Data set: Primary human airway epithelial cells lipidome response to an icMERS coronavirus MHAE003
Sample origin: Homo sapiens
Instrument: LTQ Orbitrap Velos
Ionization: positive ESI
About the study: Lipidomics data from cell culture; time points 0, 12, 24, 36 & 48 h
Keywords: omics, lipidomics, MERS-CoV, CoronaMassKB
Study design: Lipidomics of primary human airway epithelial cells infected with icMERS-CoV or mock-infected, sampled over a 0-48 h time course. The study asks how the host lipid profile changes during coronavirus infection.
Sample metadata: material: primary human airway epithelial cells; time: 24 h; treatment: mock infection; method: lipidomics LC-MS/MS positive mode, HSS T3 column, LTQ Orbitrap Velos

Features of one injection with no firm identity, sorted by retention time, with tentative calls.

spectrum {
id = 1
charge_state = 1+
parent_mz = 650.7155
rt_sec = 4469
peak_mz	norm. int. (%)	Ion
272.295	5.2	C17H38NO+
282.316	91.7	C19H40N+
286.310	2.7
300.326	2.5
310.346	2.1
312.363	3.7	C21H46N+
324.363	1.9
328.357	4.5	C21H46NO+
338.378	8.2	C23H48N+
352.393	7.1	C24H50N+
356.387	2.2
394.442	2.0
436.488	4.7	C30H62N+
478.535	2.8
520.581	6.4	C36H74N+
562.629	4.9	C39H80N+ (loss of C5H12O)
632.706	5.3	C44H90N+ (loss of H2O)
650.719	100.0	C44H92NO+ precursor
}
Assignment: Likely formula C44H91NO ([M+H]+, ion C44H92NO+).

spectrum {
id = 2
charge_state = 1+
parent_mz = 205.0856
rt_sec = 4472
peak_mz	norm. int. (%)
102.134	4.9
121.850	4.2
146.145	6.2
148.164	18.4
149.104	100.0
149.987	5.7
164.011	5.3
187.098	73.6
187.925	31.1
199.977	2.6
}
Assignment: Ion formula probably C12H13O3+. A better scan would help confirm this. Some main peaks are unassigned, so the spectrum may be mixed.

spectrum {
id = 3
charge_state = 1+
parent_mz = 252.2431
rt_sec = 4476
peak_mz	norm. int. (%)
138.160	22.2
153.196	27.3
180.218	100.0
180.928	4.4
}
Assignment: The ion is C15H30N3+. A better scan would help confirm this. Some main peaks are unassigned, so the spectrum may be mixed.

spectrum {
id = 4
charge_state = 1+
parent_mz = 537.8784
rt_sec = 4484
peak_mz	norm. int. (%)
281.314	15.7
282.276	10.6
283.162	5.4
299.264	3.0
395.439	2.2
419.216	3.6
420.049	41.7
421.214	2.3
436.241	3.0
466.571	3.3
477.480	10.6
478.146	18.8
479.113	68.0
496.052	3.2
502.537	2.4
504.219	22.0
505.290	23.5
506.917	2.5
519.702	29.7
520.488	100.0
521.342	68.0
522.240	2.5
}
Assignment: Likely inorganic or metal-containing ion. A better scan would help confirm this.

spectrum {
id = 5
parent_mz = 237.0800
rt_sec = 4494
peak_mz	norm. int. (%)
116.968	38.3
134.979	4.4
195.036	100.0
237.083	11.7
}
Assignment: Probably not a sample metabolite as such: calcium adduct ion, CaC8H21O3S+.

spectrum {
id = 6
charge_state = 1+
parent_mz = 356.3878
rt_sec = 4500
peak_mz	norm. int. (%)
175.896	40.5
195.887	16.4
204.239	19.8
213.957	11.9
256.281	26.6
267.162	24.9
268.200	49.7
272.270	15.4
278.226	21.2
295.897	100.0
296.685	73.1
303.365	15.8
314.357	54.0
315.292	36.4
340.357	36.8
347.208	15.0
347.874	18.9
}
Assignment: Ion formula probably C23H50NO+. A better scan would help confirm this. Some main peaks are unassigned, so the spectrum may be mixed.

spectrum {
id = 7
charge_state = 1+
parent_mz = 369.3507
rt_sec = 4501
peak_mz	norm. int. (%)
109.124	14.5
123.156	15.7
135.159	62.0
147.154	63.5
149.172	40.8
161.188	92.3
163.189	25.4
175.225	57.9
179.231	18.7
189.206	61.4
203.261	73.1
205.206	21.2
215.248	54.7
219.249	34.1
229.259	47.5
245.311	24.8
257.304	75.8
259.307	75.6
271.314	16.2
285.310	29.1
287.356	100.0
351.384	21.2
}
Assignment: The ion is C27H45+. A better scan would help confirm this. Some main peaks are unassigned, so the spectrum may be mixed.

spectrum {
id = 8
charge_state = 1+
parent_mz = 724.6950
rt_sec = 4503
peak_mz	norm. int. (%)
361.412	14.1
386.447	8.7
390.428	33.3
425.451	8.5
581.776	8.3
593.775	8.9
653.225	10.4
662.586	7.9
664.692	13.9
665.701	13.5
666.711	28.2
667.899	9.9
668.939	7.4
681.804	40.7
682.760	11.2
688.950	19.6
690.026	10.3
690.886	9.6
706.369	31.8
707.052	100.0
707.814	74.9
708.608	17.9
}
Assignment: Ion formula probably C49H90NO2+. A better scan would help confirm this.

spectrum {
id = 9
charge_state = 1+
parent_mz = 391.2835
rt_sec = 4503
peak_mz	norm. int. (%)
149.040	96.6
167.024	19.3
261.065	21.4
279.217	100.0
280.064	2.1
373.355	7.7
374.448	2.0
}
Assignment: Ion formula probably C24H39O4+. Some main peaks are unassigned, so the spectrum may be mixed.

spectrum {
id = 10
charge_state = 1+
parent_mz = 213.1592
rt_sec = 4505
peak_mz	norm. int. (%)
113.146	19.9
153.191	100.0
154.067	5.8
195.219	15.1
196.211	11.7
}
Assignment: The ion is C11H21N2O2+. A better scan would help confirm this. Some main peaks are unassigned, so the spectrum may be mixed.

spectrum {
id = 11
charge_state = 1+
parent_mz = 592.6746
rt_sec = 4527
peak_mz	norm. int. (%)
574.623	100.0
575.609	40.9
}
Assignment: Ion formula probably C41H86N+.

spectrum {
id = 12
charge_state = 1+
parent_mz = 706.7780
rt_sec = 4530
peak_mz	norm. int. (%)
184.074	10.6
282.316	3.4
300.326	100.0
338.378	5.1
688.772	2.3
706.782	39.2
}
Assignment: Tentative formulas, best first: C48H100NO+ 0.68. Assuming C48H100NO+: fragments: 338.378 C23H48N+, 300.326 C19H42NO+.

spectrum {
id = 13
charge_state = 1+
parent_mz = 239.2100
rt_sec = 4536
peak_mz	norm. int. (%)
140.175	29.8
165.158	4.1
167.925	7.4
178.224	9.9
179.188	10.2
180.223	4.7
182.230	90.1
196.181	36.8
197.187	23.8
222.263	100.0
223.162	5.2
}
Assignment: The ion is C14H27N2O+. A better scan would help confirm this. Some main peaks are unassigned, so the spectrum may be mixed.

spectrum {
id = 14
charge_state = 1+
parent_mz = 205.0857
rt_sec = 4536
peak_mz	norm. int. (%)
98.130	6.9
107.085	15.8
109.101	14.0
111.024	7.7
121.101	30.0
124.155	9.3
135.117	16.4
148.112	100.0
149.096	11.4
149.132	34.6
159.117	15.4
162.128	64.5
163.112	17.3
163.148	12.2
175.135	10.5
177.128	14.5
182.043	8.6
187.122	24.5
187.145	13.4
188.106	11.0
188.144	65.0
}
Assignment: Low-mass fragments fit 121.101 C9H13+, 109.101 C8H13+, 107.085 C8H11+.

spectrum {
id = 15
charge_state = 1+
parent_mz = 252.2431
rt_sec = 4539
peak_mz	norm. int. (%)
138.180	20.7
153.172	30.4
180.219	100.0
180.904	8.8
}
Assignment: The ion is C15H30N3+. A better scan would help confirm this. Some main peaks are unassigned, so the spectrum may be mixed.

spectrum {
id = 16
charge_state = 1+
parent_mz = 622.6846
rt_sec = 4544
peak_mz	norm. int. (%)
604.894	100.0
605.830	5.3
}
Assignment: Ion formula probably C42H88NO+.

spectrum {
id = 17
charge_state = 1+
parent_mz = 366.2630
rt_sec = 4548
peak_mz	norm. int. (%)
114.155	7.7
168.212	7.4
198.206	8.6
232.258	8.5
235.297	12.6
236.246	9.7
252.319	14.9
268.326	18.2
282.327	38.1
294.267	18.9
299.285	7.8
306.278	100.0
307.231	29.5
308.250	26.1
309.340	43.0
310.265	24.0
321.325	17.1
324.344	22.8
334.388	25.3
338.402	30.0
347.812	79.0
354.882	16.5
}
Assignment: Ion formula probably C21H36NO4+. Some main peaks are unassigned, so the spectrum may be mixed.

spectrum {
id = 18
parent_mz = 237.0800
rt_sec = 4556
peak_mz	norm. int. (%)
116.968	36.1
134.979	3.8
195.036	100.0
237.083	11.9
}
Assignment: Probably not a sample metabolite as such: calcium adduct ion, CaC8H21O3S+.

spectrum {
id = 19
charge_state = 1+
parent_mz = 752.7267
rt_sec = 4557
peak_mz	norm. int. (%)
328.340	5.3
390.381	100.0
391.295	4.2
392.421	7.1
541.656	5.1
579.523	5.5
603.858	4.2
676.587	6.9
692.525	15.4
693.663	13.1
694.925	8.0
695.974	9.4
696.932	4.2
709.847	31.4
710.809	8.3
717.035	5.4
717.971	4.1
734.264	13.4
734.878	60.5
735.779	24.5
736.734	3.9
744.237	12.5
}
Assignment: Ion formula probably C51H94NO2+.

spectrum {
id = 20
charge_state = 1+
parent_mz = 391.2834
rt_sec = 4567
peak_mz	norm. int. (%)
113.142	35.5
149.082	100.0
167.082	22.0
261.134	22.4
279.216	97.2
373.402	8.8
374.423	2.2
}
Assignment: Ion formula probably C24H39O4+. A better scan would help confirm this. Some main peaks are unassigned, so the spectrum may be mixed.

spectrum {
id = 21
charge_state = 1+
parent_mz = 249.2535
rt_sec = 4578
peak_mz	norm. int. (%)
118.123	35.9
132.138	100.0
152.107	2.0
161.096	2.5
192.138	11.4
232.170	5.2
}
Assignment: Low-mass fragments fit 132.138 C7H18NO+, 118.123 C6H16NO+.

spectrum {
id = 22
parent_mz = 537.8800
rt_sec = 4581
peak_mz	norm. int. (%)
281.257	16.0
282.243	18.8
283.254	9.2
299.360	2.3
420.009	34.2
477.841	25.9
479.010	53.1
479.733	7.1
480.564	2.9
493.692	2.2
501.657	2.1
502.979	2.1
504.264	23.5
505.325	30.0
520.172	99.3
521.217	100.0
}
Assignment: Likely inorganic or metal-containing ion. A better scan would help confirm this.
